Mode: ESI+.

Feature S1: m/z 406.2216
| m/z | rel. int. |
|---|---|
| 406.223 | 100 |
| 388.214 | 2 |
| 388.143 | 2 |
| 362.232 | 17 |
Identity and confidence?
Best ion formula, uncertain: C22H32NO6+. tR 3.8 min.
Annotated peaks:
- 362.232: C21H32NO4+
- 406.223: precursor

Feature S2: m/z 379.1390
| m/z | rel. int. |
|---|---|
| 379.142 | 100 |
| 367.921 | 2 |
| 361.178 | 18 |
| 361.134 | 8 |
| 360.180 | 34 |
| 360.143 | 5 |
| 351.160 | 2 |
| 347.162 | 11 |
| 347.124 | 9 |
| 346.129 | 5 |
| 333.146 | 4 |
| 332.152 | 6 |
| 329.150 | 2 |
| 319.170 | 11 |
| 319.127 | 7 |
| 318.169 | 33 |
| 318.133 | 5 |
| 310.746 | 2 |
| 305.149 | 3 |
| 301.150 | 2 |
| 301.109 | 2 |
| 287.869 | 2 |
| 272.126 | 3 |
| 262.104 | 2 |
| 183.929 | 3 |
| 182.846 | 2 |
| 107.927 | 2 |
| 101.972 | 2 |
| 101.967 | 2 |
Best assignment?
Composition C19H23O8+; not identified further. This scan alone may not settle the call. tR 4.0 min.

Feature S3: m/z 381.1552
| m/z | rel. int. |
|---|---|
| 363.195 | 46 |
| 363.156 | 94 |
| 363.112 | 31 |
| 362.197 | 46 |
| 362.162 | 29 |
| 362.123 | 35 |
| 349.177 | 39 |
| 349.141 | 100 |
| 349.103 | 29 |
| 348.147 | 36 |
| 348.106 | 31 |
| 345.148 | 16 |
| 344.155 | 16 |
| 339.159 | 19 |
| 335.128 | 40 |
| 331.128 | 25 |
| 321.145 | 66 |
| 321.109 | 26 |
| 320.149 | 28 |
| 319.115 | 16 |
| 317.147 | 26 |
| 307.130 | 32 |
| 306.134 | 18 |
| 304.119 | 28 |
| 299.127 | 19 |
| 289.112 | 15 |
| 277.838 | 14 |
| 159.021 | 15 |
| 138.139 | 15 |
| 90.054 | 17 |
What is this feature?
Best ion formula, uncertain: C19H25O8+. This scan alone may not settle the call. tR 4.0 min.

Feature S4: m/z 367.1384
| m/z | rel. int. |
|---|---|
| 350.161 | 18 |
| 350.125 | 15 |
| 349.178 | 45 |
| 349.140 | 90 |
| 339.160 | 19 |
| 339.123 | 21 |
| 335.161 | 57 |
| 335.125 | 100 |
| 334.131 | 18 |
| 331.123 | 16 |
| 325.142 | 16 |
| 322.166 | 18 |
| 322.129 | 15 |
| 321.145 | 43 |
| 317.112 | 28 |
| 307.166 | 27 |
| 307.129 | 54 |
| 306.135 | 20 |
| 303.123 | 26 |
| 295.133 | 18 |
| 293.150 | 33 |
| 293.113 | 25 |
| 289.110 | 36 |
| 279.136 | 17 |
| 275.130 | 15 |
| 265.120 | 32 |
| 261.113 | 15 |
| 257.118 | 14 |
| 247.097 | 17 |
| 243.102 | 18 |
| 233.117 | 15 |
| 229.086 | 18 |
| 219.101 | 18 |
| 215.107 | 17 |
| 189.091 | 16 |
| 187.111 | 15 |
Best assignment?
Composition C18H23O8+; not identified further. This scan alone may not settle the call. tR 4.2 min.

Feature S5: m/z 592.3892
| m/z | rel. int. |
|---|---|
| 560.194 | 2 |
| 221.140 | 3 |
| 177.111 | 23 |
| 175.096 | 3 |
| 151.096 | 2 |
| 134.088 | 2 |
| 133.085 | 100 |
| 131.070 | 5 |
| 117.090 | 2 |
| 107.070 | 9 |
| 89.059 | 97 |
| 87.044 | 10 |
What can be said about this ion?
C26H58NO13+; most likely C26H54O13 as [M+NH4]+. No structure assigned. tR 4.0 min.
Structure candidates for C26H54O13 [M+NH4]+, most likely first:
- CCOCCOCCOCCOCCOCCOCCOCCOCCOCCOCCOCCOCCO (0.43)
- OCCOCCOCCOCCOCCOCCCCOCCOCCOCCOCCOCCOCCO (0.05)
- not listed (0.52)
Annotated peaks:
- 87.044: C4H7O2+
- 89.059: C4H9O2+
- 107.070: C4H11O3+
- 131.070: C6H11O3+
- 133.085: C6H13O3+
- 177.111: C8H17O4+

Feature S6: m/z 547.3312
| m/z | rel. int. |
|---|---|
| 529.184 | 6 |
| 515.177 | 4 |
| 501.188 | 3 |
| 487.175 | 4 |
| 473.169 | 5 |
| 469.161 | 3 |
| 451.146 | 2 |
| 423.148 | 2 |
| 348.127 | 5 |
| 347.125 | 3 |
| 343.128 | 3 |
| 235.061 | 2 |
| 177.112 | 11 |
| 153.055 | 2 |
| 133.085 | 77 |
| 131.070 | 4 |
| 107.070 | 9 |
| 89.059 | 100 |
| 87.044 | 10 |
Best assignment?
Likely dodecaethylene glycol, OCCOCCOCCOCCOCCOCCOCCOCCOCCOCCOCCOCCO (C24H50O13, [M+H]+). tR 4.0 min.
Structure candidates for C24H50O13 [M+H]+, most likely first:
- dodecaethylene glycol, OCCOCCOCCOCCOCCOCCOCCOCCOCCOCCOCCOCCO (0.81)
- not listed (0.19)
Annotated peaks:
- 87.044: C4H7O2+
- 89.059: C4H9O2+
- 107.070: C4H11O3+
- 131.070: C6H11O3+
- 133.085: C6H13O3+
- 177.112: C8H17O4+

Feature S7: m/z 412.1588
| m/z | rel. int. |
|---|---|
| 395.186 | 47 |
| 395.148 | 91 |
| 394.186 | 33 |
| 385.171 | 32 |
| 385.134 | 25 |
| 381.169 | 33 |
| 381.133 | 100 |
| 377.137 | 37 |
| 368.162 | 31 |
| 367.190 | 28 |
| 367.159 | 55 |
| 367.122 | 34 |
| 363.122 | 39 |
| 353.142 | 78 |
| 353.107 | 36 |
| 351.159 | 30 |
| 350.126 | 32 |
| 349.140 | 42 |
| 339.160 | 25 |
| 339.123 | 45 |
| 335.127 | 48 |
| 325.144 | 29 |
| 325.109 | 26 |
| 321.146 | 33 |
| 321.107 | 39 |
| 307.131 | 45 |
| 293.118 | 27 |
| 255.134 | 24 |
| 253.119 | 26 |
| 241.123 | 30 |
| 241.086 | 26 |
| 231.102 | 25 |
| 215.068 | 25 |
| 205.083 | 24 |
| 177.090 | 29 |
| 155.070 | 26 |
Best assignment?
By mass alone: 155.070 C8H11O3+. No formula scored well. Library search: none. tR 3.9 min.

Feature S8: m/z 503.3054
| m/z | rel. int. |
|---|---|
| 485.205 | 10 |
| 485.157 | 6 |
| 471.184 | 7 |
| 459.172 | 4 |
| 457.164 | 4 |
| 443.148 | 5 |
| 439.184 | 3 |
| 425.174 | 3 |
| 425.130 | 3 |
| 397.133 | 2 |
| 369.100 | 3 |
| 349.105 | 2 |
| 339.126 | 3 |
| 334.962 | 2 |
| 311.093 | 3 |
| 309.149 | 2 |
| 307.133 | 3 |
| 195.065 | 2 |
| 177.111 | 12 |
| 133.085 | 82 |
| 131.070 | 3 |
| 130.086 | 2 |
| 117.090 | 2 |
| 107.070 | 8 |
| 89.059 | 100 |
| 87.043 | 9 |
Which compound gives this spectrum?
Likely undecaethylene glycol, OCCOCCOCCOCCOCCOCCOCCOCCOCCOCCOCCO (C22H46O12, [M+H]+). tR 3.8 min.
Structure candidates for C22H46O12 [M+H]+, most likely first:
- undecaethylene glycol, OCCOCCOCCOCCOCCOCCOCCOCCOCCOCCOCCO (0.82)
- not listed (0.18)
Annotated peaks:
- 87.043: C4H7O2+
- 89.059: C4H9O2+
- 107.070: C4H11O3+
- 133.085: C6H13O3+
- 177.111: C8H17O4+

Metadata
Source given for the study: environmental samples
Acquired on: Q Exactive
Study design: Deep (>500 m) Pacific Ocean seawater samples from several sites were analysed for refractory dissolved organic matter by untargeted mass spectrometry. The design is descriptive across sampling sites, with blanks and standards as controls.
Material: deep seawater dissolved organic matter
Setting: GOSHIP cruise, Pacific, deep water (>500 m)
Study: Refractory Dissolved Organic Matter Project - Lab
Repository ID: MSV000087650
